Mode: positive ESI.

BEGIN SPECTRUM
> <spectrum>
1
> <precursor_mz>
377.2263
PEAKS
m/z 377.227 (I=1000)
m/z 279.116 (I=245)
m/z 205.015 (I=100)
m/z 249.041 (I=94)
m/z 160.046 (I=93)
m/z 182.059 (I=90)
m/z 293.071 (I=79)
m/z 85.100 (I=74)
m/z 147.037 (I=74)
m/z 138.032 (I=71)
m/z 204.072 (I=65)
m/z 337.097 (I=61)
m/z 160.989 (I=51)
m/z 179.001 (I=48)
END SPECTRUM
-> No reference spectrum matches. No confident formula. Low-mass fragments fit 85.100 C6H13+. Retention time: 7.0 min.

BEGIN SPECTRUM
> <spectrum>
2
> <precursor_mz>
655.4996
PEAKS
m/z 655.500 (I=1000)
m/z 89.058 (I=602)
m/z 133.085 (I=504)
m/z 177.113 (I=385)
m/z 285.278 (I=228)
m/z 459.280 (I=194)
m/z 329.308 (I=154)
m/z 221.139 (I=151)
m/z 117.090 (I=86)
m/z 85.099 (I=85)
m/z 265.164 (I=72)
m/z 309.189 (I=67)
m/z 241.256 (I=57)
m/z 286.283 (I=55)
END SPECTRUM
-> C34H71O11+; most likely C34H70O11 as [M+H]+. No structure assigned. Class: Organooxygen compounds. Confidence 0.97. Retention time: 7.0 min.
Peak formulas, by exact mass: 117.090: C6H13O2+; 133.085: C6H13O3+; 221.139: C10H21O5+; 265.164: C12H25O6+; 285.278: C18H37O2+; 309.189: C14H29O7+; 459.280: C20H43O11+; 655.500: precursor
Possible structures for C34H70O11 [M+H]+ (probability): CCCCCCCCCCCCCCOCCOCCOCCOCCOCCOCCOCCOCCOCCOCCO, p=0.47; not listed, p=0.53

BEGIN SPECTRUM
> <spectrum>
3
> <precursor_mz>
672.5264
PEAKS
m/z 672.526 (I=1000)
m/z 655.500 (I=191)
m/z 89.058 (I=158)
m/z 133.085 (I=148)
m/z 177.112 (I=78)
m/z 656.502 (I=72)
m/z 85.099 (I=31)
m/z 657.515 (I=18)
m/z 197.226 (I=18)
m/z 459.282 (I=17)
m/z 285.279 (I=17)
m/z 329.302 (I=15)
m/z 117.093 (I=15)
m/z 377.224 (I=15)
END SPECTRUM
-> Tentative composition C34H74NO11+. This scan alone may not settle the call. Confidence 0.79. Retention time: 7.1 min.
Peak formulas, by exact mass: 133.085: C6H13O3+; 197.226: C14H29+; 285.279: C18H37O2+; 655.500: C34H71O11+ (NH3 lost); 672.526: precursor
Possible structures for C34H70O11 [M+NH4]+ (probability): CCCCCCCCCCCCCCOCCOCCOCCOCCOCCOCCOCCOCCOCCOCCO, p=0.15; not listed, p=0.85

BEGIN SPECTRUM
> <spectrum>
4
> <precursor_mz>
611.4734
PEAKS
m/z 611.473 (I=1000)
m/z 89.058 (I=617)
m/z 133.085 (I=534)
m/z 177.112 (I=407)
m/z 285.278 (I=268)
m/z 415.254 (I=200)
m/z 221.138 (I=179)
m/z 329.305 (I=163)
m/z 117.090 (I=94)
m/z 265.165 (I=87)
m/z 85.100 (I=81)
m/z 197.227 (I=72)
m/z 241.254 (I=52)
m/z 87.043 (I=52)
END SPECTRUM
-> Ion formula C32H67O10+; adduct and structure open. Class: Organooxygen compounds. Confidence 0.96. Retention time: 7.1 min.
Peak formulas, by exact mass: 87.043: C4H7O2+; 117.090: C6H13O2+; 133.085: C6H13O3+; 197.227: C14H29+; 221.138: C10H21O5+; 265.165: C12H25O6+; 285.278: C18H37O2+; 329.305: C20H41O3+; 415.254: C18H39O10+; 611.473: precursor

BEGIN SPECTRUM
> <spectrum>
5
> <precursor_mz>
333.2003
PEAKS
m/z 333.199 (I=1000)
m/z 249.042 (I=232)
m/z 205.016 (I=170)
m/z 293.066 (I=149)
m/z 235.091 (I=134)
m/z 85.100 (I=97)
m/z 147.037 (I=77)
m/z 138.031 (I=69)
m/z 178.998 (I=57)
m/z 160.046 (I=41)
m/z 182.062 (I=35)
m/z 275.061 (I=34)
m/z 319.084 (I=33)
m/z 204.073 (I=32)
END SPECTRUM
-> Likely calcium adduct ion: CaC13H33N4OS+. Confidence 0.53. Retention time: 7.1 min.

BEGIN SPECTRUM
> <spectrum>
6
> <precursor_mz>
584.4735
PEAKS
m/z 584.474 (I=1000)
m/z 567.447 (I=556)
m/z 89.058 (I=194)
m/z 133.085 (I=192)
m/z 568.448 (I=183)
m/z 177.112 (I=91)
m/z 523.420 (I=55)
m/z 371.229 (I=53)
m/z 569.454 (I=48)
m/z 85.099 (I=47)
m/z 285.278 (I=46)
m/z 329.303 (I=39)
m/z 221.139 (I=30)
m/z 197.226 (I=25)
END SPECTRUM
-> [M+NH4]+ of C30H62O9; a weak lead is CCCCCCCCCCCCCCOCCOCCOCCOCCOCCOCCOCCOCCO or something close to it. This scan alone may not settle the call. Confidence 0.62. Retention time: 7.1 min.
Peak formulas, by exact mass: 133.085: C6H13O3+; 197.226: C14H29+; 285.278: C18H37O2+; 523.420: C28H59O8+ (C2H7NO lost); 567.447: C30H63O9+ (NH3 lost); 584.474: precursor
Possible structures for C30H62O9 [M+NH4]+ (probability): CCCCCCCCCCCCCCOCCOCCOCCOCCOCCOCCOCCOCCO, p=0.62; not listed, p=0.38

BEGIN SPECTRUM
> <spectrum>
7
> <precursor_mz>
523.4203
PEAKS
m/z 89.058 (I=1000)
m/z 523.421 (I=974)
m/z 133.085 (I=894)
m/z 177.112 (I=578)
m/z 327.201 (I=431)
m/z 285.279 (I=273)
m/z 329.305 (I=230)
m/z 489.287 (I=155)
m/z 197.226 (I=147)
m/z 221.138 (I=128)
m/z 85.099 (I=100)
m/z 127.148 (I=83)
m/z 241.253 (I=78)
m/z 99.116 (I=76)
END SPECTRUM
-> C28H59O8+; most likely C28H58O8 as [M+H]+. No structure assigned. Confidence 0.96. Retention time: 7.1 min.
Peak formulas, by exact mass: 127.148: C9H19+; 197.226: C14H29+; 241.253: C16H33O+; 285.279: C18H37O2+; 327.201: C14H31O8+; 329.305: C20H41O3+; 523.421: precursor
Possible structures for C28H58O8 [M+H]+ (probability): CCCCCCCCCCCCCCOCCOCCOCCOCCOCCOCCOCCO, p=0.45; not listed, p=0.55

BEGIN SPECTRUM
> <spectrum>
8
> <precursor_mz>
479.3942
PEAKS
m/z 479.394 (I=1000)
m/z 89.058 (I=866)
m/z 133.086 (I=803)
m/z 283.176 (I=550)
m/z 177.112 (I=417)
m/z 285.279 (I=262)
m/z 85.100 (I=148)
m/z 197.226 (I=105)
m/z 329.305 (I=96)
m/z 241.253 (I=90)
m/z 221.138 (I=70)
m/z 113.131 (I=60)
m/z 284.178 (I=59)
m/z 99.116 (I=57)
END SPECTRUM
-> C26H55O7+; most likely C26H54O7 as [M+H]+. No structure assigned. Confidence 0.99. Retention time: 7.1 min.
Peak formulas, by exact mass: 113.131: C8H17+; 197.226: C14H29+; 241.253: C16H33O+; 283.176: C12H27O7+; 285.279: C18H37O2+; 329.305: C20H41O3+; 479.394: precursor
Possible structures for C26H54O7 [M+H]+ (probability): 3,6,9,12,15,18-Hexaoxadotriacontan-1-ol, CCCCCCCCCCCCCCOCCOCCOCCOCCOCCOCCO, p=0.47; not listed, p=0.53

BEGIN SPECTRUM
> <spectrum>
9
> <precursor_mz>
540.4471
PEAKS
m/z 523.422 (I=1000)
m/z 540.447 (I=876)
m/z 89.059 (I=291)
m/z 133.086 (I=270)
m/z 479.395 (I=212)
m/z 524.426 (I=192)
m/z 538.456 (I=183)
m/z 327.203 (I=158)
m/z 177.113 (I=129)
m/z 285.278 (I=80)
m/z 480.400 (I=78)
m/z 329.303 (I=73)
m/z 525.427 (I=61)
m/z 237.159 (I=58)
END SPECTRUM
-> Tentative composition C28H62NO8+. This scan alone may not settle the call. Confidence 0.73. Retention time: 7.1 min.
Peak formulas, by exact mass: 285.278: C18H37O2+; 479.395: C26H55O7+ (C2H7NO lost); 523.422: C28H59O8+ (NH3 lost); 540.447: precursor
Possible structures for C28H58O8 [M+NH4]+ (probability): CCCCCCCCCCCCCCOCCOCCOCCOCCOCCOCCOCCO, p=0.24; not listed, p=0.76

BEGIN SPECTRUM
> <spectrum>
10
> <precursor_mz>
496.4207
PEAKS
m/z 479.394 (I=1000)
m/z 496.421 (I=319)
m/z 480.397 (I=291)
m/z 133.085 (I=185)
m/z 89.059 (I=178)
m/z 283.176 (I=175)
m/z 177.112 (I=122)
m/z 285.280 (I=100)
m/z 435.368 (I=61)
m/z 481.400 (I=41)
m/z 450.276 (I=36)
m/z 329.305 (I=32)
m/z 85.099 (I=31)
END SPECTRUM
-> Tentative composition C26H58NO7+. This scan alone may not settle the call. Confidence 0.73. Retention time: 7.1 min.
Peak formulas, by exact mass: 435.368: C24H51O6+ (C2H7NO lost); 479.394: C26H55O7+ (NH3 lost); 496.421: precursor
Possible structures for C26H54O7 [M+NH4]+ (probability): 3,6,9,12,15,18-Hexaoxadotriacontan-1-ol, CCCCCCCCCCCCCCOCCOCCOCCOCCOCCOCCO, p=0.24; not listed, p=0.76

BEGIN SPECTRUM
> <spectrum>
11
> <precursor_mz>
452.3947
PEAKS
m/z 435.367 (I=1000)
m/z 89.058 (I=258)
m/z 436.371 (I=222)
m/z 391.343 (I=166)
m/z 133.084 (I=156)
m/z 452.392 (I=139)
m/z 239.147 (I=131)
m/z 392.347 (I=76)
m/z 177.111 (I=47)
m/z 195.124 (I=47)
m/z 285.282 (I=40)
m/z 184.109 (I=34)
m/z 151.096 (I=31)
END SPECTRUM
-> Tentative composition C24H54NO6+. This scan alone may not settle the call. Confidence 0.72. Retention time: 7.2 min.
Peak formulas, by exact mass: 435.367: C24H51O6+ (NH3 lost); 452.392: precursor
Possible structures for C24H50O6 [M+NH4]+ (probability): CCCCCCCCCCCCCCOCCOCCOCCOCCOCCO, p=0.25; not listed, p=0.75

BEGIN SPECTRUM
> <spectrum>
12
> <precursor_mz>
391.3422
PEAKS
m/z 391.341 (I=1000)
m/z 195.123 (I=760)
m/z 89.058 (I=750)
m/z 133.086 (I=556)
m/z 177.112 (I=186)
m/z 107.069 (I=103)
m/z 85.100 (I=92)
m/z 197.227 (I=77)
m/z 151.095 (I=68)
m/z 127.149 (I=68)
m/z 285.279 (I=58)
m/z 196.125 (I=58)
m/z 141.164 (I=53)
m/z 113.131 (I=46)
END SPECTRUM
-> C22H47O5+; most likely C22H46O5 as [M+H]+. No structure assigned. This scan alone may not settle the call. Confidence 0.77. Retention time: 7.2 min.
Peak formulas, by exact mass: 85.100: C6H13+; 113.131: C8H17+; 127.149: C9H19+; 141.164: C10H21+; 195.123: C8H19O5+; 285.279: C18H37O2+; 391.341: precursor
Possible structures for C22H46O5 [M+H]+ (probability): 2-[2-[2-(2-tetradecoxyethoxy)ethoxy]ethoxy]ethanol, CCCCCCCCCCCCCCOCCOCCOCCOCCO, p=0.27; 2-[2-[2-(2-tetradecan-6-yloxyethoxy)ethoxy]ethoxy]ethanol, CCCCCCCCC(CCCCC)OCCOCCOCCOCCO, p=0.05; 1-[2-[2-[2-(2-hexoxyethoxy)ethoxy]ethoxy]ethoxy]octane, CCCCCCCCOCCOCCOCCOCCOCCCCCC, p=0.05; 1-[2-[2-[2-(2-heptoxyethoxy)ethoxy]ethoxy]ethoxy]heptane, CCCCCCCOCCOCCOCCOCCOCCCCCCC, p=0.04; 2-[2-[2-(2-tetradecan-4-yloxyethoxy)ethoxy]ethoxy]ethanol, CCCCCCCCCCC(CCC)OCCOCCOCCOCCO, p=0.03; not listed, p=0.56

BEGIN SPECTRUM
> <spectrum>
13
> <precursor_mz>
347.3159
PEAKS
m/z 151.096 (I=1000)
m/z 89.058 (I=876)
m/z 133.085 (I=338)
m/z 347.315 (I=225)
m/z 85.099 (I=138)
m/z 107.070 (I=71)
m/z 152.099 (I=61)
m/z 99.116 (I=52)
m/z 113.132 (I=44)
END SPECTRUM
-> C20H43O4+; most likely C20H42O4 as [M+H]+. No structure assigned. This scan alone may not settle the call. Confidence 0.85. Retention time: 7.2 min.
Peak formulas, by exact mass: 99.116: C7H15+; 107.070: C4H11O3+; 113.132: C8H17+; 151.096: C6H15O4+; 347.315: precursor
Possible structures for C20H42O4 [M+H]+ (probability): 2-[2-(2-tetradecoxyethoxy)ethoxy]ethanol, CCCCCCCCCCCCCCOCCOCCOCCO, p=0.34; 2-[2-(2-tetradecan-5-yloxyethoxy)ethoxy]ethanol, CCCCCCCCCC(CCCC)OCCOCCOCCO, p=0.03; not listed, p=0.63

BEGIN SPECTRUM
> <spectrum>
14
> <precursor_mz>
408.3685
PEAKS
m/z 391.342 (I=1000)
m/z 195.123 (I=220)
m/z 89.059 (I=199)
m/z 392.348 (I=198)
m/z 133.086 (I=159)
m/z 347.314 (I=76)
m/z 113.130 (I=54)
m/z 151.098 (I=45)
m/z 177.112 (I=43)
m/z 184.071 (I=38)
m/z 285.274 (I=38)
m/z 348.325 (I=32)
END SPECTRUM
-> [M+NH4]+ of C22H46O5; a weak lead is 2-[2-[2-(2-tetradecoxyethoxy)ethoxy]ethoxy]ethanol, CCCCCCCCCCCCCCOCCOCCOCCOCCO or something close to it. Confidence 0.62. Retention time: 7.2 min.
Peak formulas, by exact mass: 195.123: C8H19O5+; 347.314: C20H43O4+ (C2H7NO lost); 391.342: C22H47O5+ (NH3 lost)
Possible structures for C22H46O5 [M+NH4]+ (probability): 2-[2-[2-(2-tetradecoxyethoxy)ethoxy]ethoxy]ethanol, CCCCCCCCCCCCCCOCCOCCOCCOCCO, p=0.62; not listed, p=0.38

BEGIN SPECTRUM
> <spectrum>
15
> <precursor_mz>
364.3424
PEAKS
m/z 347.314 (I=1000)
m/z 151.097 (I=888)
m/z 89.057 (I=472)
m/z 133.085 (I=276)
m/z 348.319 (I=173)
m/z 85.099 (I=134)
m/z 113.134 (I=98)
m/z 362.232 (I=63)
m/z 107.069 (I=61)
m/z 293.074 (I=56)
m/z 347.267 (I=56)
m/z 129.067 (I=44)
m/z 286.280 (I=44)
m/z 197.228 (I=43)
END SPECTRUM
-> C20H46NO4+; most likely C20H42O4 as [M+NH4]+. No structure assigned. This scan alone may not settle the call. Confidence 0.70. Retention time: 7.2 min.
Peak formulas, by exact mass: 107.069: C4H11O3+; 151.097: C6H15O4+; 347.314: C20H43O4+ (NH3 lost)
Possible structures for C20H42O4 [M+NH4]+ (probability): 2-[2-(2-tetradecoxyethoxy)ethoxy]ethanol, CCCCCCCCCCCCCCOCCOCCOCCO, p=0.24; not listed, p=0.76

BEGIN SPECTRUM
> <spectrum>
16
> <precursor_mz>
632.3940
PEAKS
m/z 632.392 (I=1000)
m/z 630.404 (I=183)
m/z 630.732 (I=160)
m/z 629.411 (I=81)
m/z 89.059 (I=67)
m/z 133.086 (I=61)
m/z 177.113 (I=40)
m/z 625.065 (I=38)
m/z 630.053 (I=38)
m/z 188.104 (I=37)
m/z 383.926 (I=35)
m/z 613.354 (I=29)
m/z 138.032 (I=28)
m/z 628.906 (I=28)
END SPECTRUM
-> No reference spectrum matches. No confident formula. Low-mass fragments fit 133.086 C6H13O3+, 89.059 C4H9O2+. Possible markers: 133.086 (polyethylene glycol unit), 89.059 (polyethylene glycol unit). Retention time: 7.2 min.

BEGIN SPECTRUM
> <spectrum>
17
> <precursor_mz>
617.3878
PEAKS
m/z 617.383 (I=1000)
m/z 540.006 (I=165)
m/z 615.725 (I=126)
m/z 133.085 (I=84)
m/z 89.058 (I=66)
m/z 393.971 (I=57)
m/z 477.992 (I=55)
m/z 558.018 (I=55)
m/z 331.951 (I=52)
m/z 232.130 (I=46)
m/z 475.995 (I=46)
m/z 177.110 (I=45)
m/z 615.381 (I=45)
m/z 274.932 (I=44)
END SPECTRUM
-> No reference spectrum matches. No confident formula. Low-mass fragments fit 133.085 C6H13O3+. Possible markers: 133.085 (polyethylene glycol unit). Retention time: 7.2 min.

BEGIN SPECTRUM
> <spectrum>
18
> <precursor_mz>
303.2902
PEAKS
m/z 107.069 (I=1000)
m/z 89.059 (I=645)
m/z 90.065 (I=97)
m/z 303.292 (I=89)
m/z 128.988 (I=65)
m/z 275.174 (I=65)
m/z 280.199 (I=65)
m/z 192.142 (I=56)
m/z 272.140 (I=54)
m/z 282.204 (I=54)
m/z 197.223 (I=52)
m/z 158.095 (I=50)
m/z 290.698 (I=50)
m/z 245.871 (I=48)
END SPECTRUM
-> Tentative composition C18H39O3+. This scan alone may not settle the call. Retention time: 7.2 min.

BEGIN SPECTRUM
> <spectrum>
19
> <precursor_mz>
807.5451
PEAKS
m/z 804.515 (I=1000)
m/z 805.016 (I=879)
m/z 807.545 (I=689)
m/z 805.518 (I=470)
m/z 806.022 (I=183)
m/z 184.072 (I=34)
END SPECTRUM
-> Tentative composition C40H80NaO14+. Another ion of the same compound would help confirm this. Retention time: 7.3 min.

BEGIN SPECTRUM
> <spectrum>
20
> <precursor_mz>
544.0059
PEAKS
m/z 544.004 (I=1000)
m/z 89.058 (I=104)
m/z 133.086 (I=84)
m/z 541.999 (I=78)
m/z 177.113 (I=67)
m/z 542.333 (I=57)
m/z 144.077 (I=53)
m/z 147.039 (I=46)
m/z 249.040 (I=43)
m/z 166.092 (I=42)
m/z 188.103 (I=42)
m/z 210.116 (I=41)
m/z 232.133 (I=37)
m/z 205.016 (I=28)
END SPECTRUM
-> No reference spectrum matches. No confident formula. Low-mass fragments fit 144.077 C5H10N3O2+, 133.086 C6H13O3+. Possible markers: 133.086 (polyethylene glycol unit). Retention time: 7.3 min.

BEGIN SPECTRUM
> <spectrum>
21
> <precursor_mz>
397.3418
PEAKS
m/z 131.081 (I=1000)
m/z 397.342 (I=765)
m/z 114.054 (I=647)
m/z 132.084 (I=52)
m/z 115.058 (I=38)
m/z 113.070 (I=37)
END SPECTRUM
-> C23H45N2O3+; most likely C23H44N2O3 as [M+H]+. No structure assigned. Confidence 0.79. Retention time: 7.3 min.
Peak formulas, by exact mass: 114.054: C5H8NO2+; 131.081: C5H11N2O2+; 397.342: precursor
Possible structures for C23H44N2O3 [M+H]+ (probability): CCCCCCCCCCCCCCCCCC(=O)NCCN1CCOC1=O (in silico), p=0.16; not listed, p=0.84

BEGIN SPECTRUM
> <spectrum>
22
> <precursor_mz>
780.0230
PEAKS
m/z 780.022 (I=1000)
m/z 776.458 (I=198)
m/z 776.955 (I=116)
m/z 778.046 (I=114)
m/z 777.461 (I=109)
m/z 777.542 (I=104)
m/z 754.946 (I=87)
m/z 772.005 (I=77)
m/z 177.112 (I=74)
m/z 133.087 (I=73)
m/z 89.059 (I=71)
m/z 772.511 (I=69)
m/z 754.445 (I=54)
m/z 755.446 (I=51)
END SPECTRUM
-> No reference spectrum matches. No confident formula. Low-mass fragments fit 89.059 C4H9O2+. Possible markers: 89.059 (polyethylene glycol unit). Retention time: 7.3 min.

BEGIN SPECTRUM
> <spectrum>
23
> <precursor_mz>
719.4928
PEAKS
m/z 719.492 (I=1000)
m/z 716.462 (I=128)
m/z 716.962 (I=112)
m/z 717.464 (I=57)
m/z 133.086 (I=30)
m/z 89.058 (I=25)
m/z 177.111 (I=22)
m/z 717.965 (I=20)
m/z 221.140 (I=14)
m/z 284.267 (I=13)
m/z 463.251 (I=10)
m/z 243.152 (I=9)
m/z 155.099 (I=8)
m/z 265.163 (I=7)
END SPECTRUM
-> Tentative composition C36H72NaO12+. Retention time: 7.3 min.

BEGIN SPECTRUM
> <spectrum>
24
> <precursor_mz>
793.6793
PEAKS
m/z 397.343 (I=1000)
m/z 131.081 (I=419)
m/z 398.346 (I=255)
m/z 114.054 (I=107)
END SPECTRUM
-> Possibly a dimer of the ion at 397.343. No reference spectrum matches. No confident formula. Low-mass fragments fit 131.081 C5H11N2O2+, 114.054 C5H8NO2+. Retention time: 7.4 min.

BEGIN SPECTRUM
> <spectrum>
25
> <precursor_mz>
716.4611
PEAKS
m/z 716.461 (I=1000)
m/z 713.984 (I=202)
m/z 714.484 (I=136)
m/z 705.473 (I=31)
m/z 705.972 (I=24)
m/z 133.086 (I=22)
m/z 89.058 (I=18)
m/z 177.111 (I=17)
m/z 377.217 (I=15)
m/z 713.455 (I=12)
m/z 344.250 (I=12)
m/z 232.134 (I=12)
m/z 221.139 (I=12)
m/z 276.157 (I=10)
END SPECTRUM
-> Tentative composition C34H70NO12S+. This scan alone may not settle the call. Retention time: 7.4 min.

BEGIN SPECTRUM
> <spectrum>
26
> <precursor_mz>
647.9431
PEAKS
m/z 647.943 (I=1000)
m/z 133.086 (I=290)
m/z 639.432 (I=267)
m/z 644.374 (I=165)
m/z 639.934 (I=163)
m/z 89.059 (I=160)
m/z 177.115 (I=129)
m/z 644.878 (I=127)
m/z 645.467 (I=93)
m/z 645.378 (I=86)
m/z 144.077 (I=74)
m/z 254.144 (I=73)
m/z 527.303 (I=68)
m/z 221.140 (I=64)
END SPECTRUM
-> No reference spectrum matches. No confident formula. Low-mass fragments fit 133.086 C6H13O3+, 89.059 C4H9O2+. Possible markers: 133.086 (polyethylene glycol unit), 89.059 (polyethylene glycol unit). Retention time: 7.4 min.

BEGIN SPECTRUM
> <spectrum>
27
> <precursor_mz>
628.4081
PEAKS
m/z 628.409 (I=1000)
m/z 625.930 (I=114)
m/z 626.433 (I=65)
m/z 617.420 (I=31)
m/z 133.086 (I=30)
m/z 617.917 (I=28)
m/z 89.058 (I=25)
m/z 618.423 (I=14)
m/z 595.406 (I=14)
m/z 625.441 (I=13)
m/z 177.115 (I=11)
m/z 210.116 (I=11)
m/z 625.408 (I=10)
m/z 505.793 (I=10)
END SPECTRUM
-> Tentative composition C30H62NO10S+. This scan alone may not settle the call. Retention time: 7.4 min.

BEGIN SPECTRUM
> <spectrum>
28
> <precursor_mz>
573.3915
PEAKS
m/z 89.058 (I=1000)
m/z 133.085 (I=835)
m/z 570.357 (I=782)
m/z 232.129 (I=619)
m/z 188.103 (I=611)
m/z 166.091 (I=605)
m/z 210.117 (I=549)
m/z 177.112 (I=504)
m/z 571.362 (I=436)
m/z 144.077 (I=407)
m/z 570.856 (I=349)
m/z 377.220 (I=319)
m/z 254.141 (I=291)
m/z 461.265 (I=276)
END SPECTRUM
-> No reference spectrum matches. No confident formula. Low-mass fragments fit 144.077 C5H10N3O2+. Retention time: 7.5 min.

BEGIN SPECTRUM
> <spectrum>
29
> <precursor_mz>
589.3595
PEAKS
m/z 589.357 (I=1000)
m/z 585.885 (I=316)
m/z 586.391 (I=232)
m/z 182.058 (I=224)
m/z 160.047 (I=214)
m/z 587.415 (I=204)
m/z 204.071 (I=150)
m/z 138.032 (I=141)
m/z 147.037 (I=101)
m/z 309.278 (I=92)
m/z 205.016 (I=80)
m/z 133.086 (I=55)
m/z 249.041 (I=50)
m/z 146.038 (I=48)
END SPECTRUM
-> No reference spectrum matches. No confident formula. Low-mass fragments fit 133.086 C6H13O3+. Possible markers: 133.086 (polyethylene glycol unit). Retention time: 7.5 min.
